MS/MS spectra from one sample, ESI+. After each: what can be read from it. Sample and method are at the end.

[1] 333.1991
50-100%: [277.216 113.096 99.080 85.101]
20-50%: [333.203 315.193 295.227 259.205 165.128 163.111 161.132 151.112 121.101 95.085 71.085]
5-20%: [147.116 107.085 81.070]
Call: Fragments with one fitting formula: 165.128 C11H17O+, 163.111 C11H15O+, 161.132 C12H17+, 151.112 C10H15O+, 147.116 C11H15+, 121.101 C9H13+, 113.096 C7H13O+, 107.085 C8H11+, 99.080 C6H11O+, 95.085 C7H11+, 85.101 C6H13+, 81.070 C6H9+, 71.085 C5H11+. No confident formula. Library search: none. Retention time: 13.7 min.

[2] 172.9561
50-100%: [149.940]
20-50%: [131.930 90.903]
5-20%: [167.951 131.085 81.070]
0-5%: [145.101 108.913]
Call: Likely inorganic or metal-containing ion. Estimated probability 0.80. Retention time: 13.7 min.

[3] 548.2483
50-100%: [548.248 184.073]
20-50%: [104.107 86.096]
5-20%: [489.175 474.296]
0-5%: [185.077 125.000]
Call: Fragments with one fitting formula: 104.107 C5H14NO+, 86.096 C5H12N+. Possible markers: 104.107 (choline). No confident formula. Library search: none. Retention time: 13.7 min.

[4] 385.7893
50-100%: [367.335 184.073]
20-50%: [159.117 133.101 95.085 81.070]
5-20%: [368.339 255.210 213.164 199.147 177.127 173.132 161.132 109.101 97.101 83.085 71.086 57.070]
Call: Fragments with one fitting formula: 173.132 C13H17+, 161.132 C12H17+, 159.117 C12H15+, 133.101 C10H13+, 109.101 C8H13+, 97.101 C7H13+, 95.085 C7H11+, 83.085 C6H11+, 81.070 C6H9+, 71.086 C5H11+, 57.070 C4H9+. No confident formula. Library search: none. Retention time: 13.7 min.

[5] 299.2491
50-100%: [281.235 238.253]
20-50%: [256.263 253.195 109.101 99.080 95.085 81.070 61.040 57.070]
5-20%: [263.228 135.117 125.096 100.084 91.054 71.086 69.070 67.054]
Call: Precursor loses 2 H2O to 263.228. Fragments with one fitting formula: 135.117 C10H15+, 109.101 C8H13+, 99.080 C6H11O+, 95.085 C7H11+, 91.054 C7H7+, 81.070 C6H9+, 71.086 C5H11+, 69.070 C5H9+, 67.054 C5H7+, 57.070 C4H9+. No confident formula. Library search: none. Retention time: 13.7 min.

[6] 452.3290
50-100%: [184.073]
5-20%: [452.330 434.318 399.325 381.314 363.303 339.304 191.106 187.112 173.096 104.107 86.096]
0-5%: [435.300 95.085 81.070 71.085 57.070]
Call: Fragments with one fitting formula: 104.107 C5H14NO+, 86.096 C5H12N+. No confident formula. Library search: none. Retention time: 13.8 min.

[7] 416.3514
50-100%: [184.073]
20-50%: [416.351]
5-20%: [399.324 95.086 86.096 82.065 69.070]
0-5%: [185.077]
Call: Fragments with one fitting formula: 95.086 C7H11+, 86.096 C5H12N+, 82.065 C5H8N+, 69.070 C5H9+. No confident formula. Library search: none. Retention time: 13.8 min.

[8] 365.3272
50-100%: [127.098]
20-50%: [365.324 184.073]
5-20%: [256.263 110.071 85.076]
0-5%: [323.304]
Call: Fragments with one fitting formula: 127.098 C5H11N4+, 110.071 C5H8N3+, 85.076 C4H9N2+. Tentative formulas, best first: C21H41N4O+ (score 0.15, explains 78%). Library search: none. Retention time: 13.8 min.

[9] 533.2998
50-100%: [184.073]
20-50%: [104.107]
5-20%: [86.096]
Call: Fragments with one fitting formula: 104.107 C5H14NO+, 86.096 C5H12N+. Possible markers: 104.107 (choline). No confident formula. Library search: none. Retention time: 13.8 min.

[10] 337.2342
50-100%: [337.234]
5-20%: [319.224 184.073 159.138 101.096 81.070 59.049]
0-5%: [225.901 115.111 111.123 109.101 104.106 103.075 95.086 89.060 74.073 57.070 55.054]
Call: Precursor loses H2O to 319.224. Fragments with one fitting formula: 159.138 C9H19O2+, 109.101 C8H13+, 101.096 C6H13O+, 95.086 C7H11+, 89.060 C4H9O2+, 81.070 C6H9+, 59.049 C3H7O+, 57.070 C4H9+, 55.054 C4H7+. Possible markers: 89.060 (polyethylene glycol unit). No confident formula. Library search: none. Retention time: 13.8 min.

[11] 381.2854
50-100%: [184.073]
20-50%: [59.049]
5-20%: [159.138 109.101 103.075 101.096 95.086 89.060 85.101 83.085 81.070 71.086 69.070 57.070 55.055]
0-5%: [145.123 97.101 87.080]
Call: Fragments with one fitting formula: 159.138 C9H19O2+, 109.101 C8H13+, 103.075 C5H11O2+, 101.096 C6H13O+, 95.086 C7H11+, 89.060 C4H9O2+, 85.101 C6H13+, 83.085 C6H11+, 81.070 C6H9+, 71.086 C5H11+, 69.070 C5H9+, 59.049 C3H7O+, 57.070 C4H9+, 55.055 C4H7+. No confident formula. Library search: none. Retention time: 13.8 min.

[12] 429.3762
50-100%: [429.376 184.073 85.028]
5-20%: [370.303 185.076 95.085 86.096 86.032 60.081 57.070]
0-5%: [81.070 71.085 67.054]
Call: Fragments with one fitting formula: 95.085 C7H11+, 86.096 C5H12N+, 85.028 C4H5O2+, 60.081 C3H10N+, 57.070 C4H9+. Possible markers: 85.028 (the acylcarnitine marker). No confident formula. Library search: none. Retention time: 13.8 min.

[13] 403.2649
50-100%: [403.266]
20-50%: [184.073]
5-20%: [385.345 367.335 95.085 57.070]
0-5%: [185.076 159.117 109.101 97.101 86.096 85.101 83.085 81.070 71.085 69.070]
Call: Fragments with one fitting formula: 159.117 C12H15+, 109.101 C8H13+, 97.101 C7H13+, 95.085 C7H11+, 86.096 C5H12N+, 85.101 C6H13+, 83.085 C6H11+, 81.070 C6H9+, 71.085 C5H11+, 57.070 C4H9+. No confident formula. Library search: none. Retention time: 13.9 min.

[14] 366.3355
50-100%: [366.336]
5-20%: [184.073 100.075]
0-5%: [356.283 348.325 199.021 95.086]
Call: Precursor loses H2O to 348.325. Fragments with one fitting formula: 100.075 C5H10NO+, 95.086 C7H11+. No confident formula. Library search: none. Retention time: 13.9 min.

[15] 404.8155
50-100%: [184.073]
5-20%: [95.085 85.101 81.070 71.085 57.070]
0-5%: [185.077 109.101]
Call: Fragments with one fitting formula: 95.085 C7H11+, 85.101 C6H13+, 81.070 C6H9+, 71.085 C5H11+, 57.070 C4H9+. No confident formula. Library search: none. Retention time: 13.9 min.

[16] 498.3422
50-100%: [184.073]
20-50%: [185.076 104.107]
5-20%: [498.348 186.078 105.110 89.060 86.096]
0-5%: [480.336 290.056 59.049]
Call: Fragments with one fitting formula: 104.107 C5H14NO+, 89.060 C4H9O2+, 86.096 C5H12N+. Possible markers: 104.107 (choline). No confident formula. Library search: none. Retention time: 13.9 min.

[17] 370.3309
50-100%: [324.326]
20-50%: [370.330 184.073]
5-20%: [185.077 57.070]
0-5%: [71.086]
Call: Precursor loses CH2O2 to 324.326. Fragments with one fitting formula: 57.070 C4H9+. No confident formula. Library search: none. Retention time: 14.9 min.

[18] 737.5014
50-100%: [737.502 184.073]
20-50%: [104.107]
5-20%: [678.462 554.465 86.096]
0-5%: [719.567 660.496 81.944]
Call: Fragments with one fitting formula: 104.107 C5H14NO+, 86.096 C5H12N+. Possible markers: 104.107 (choline). No confident formula. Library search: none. Retention time: 15.0 min.

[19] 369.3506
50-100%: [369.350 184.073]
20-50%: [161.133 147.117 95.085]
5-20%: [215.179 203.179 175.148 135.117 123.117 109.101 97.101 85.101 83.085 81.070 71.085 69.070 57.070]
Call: Fragments with one fitting formula: 161.133 C12H17+, 147.117 C11H15+, 135.117 C10H15+, 123.117 C9H15+, 109.101 C8H13+, 97.101 C7H13+, 95.085 C7H11+, 85.101 C6H13+, 83.085 C6H11+, 81.070 C6H9+, 71.085 C5H11+, 69.070 C5H9+, 57.070 C4H9+. No confident formula. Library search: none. Retention time: 17.8 min.

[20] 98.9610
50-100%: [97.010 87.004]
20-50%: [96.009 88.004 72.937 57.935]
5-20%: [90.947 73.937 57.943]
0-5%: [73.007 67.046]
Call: Likely inorganic or metal-containing ion. A better scan would help confirm this. Estimated probability 0.78. Retention time: 18.0 min.

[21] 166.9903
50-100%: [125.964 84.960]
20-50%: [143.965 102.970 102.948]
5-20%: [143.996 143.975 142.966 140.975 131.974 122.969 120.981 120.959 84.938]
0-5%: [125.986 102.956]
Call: Likely inorganic or metal-containing ion. Estimated probability 0.80. Retention time: 18.2 min.

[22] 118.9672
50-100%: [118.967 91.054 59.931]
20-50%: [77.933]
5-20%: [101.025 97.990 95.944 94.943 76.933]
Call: Likely inorganic or metal-containing ion. Estimated probability 0.80. Retention time: 18.6 min.

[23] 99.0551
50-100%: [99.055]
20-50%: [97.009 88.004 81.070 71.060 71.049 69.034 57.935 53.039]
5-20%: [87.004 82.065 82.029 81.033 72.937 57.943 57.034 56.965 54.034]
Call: Composition C4H7N2O+; not identified further. Retention time: 19.6 min.

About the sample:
Organism: Homo sapiens
Sample: material: serum; method: LC-MS/MS positive, data-dependent MS2 setting IE2
Project: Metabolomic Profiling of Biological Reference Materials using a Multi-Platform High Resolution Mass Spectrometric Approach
